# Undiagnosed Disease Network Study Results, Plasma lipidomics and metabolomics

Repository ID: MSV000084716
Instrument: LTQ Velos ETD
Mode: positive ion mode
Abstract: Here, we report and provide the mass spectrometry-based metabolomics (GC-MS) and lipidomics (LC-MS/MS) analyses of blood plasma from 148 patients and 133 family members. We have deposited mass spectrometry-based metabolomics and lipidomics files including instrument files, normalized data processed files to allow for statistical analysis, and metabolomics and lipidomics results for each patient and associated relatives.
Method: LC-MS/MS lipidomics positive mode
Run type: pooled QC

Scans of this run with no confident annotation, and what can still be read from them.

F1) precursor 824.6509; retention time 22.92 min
# HIGH (50-100%)
184.0162 [C7H7NO3P+]
# MID (10-50%)
764.5516	765.5312
Call: C48H91NO7P+; most likely C48H90NO7P as [M+H]+. No structure assigned. This scan alone may not settle the call. Confidence 0.79.

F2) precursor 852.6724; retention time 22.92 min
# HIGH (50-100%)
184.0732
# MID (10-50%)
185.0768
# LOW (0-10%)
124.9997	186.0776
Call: Likely the lipid PC O-42:5 (C50H92NO7P, [M+H]+). The selected precursor is its M+2 isotope peak. Confidence 0.77.

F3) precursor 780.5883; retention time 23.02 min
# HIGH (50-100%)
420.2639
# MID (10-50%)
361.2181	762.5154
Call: Ion formula C45H83NO7P+; adduct and structure open. Likely class: Glycerophospholipids. This scan alone may not settle the call. Confidence 0.98.

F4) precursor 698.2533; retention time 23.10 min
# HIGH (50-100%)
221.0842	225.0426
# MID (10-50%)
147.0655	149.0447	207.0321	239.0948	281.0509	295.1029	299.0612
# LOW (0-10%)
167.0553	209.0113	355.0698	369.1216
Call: Low-mass fragments fit 149.0447 C5H9O5+, 147.0655 C6H11O4+.

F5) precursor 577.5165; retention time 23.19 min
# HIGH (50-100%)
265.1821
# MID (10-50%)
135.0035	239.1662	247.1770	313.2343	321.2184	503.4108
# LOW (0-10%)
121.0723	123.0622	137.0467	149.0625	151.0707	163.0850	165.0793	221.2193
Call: Ion formula C37H69O4+; adduct and structure open. This scan alone may not settle the call.

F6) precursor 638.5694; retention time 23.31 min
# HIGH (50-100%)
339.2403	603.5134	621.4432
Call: Ion formula probably C39H76NO5+. This scan alone may not settle the call. Much of the strong signal is not assigned to this ion.

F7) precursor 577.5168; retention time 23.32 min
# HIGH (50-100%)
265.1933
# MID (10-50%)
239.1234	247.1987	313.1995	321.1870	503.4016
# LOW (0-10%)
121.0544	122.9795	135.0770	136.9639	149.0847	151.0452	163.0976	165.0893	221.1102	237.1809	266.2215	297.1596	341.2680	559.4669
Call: Ion formula C37H69O4+; adduct and structure open. This scan alone may not settle the call.

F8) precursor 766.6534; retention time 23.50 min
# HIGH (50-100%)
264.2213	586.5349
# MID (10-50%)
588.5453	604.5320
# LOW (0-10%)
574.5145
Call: Ion formula probably C46H88NO7+. This scan alone may not settle the call.

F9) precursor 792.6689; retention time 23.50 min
# HIGH (50-100%)
264.2683 [C18H34N+]
# MID (10-50%)
252.2683 [C17H34N+]	282.2790 [C18H36NO+]
# LOW (0-10%)
614.6227 [C42H80NO+]
Call: Likely the lipid HexCer 42:2;O2 (C48H91NO8, [M+H-H2O]+). Confidence 0.82.

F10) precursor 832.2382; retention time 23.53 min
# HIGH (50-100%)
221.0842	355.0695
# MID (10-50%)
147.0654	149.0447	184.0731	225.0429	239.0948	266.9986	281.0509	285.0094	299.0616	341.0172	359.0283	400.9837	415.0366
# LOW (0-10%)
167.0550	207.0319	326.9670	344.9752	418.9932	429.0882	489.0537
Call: Low-mass fragments fit 149.0447 C5H9O5+, 147.0654 C6H11O4+.

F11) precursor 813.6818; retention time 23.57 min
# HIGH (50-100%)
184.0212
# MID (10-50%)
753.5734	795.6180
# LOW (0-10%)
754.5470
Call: Ion formula probably C47H94N2O6P+. This scan alone may not settle the call. Much of the strong signal is not assigned to this ion.

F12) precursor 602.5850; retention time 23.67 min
# HIGH (50-100%)
262.2625	584.5540 [C40H72O2+•]
# MID (10-50%)
572.5491
# LOW (0-10%)
236.2508	264.2627	280.2766	340.3892	585.3273
Call: A weak lead: Cer 40:2;O2, C40H77NO3, [M+H-H2O]+. This scan alone may not settle the call. Confidence 0.62.

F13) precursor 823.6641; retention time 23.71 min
# HIGH (50-100%)
640.6007
# MID (10-50%)
146.9818 [C2H5NaO4P+]	641.6038	764.5929 [C43H84NNaO6P+]	765.5965
# LOW (0-10%)
823.6670 [C46H93N2NaO6P+ precursor]
Call: C46H93N2NaO6P+; most likely C46H93N2O6P as [M+Na]+. No structure assigned. Confidence 0.90.

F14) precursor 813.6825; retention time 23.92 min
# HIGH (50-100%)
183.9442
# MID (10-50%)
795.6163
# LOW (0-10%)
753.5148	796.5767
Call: Ion formula probably C47H94N2O6P+. This scan alone may not settle the call. Much of the strong signal is not assigned to this ion.

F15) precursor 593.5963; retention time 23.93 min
# HIGH (50-100%)
310.3100 [C20H40NO+]
# MID (10-50%)
309.3263 [C20H41N2+]	327.3366 [C20H43N2O+]
Call: [M+H]+ of C38H76N2O2; probably CCCCCCCCCCCCCCCCCC(=O)NCCNC(=O)CCCCCCCCCCCCCCCCC or a near isomer. Confidence 0.75.
Structure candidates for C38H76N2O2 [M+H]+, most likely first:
- CCCCCCCCCCCCCCCCCC(=O)NCCNC(=O)CCCCCCCCCCCCCCCCC (0.75)
- none of these (0.25)

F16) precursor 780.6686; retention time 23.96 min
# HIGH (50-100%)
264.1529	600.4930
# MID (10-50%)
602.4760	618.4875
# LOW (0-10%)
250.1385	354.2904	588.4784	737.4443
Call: Ion formula C47H90NO7+; adduct and structure open. This scan alone may not settle the call.

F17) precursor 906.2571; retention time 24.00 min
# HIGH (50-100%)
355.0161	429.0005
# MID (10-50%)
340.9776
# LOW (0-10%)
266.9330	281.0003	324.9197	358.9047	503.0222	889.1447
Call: Likely siloxane background ion. This scan alone may not settle the call. Confidence 0.93.

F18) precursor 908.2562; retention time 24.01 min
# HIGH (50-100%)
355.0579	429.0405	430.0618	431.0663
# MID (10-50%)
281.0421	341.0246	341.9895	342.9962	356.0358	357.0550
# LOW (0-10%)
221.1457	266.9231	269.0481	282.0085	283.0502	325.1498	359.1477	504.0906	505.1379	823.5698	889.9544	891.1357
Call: Likely siloxane background ion. This scan alone may not settle the call. Confidence 0.93.

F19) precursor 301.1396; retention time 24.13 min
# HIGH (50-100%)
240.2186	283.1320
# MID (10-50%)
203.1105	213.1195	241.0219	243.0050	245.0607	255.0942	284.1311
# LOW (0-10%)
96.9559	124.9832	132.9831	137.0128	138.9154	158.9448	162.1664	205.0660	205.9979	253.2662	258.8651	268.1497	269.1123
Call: Ion formula C16H22NaO4+; adduct and structure open. Another ion of the same compound would help confirm this.

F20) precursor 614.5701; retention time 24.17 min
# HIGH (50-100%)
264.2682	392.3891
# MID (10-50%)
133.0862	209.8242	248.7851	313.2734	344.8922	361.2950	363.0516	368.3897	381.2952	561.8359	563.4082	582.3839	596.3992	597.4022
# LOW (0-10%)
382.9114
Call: Ion formula probably C37H76NO5+. This scan alone may not settle the call.

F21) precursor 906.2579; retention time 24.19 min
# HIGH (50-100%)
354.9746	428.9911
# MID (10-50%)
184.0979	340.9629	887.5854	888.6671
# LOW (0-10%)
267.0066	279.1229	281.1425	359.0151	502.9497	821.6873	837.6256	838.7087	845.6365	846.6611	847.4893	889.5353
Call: Likely siloxane background ion. This scan alone may not settle the call. Confidence 0.93.

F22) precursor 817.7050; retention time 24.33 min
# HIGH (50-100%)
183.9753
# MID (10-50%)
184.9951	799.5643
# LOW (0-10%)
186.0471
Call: Ion formula probably C47H96N2O6P+. The selected precursor is its M+2 isotope peak.
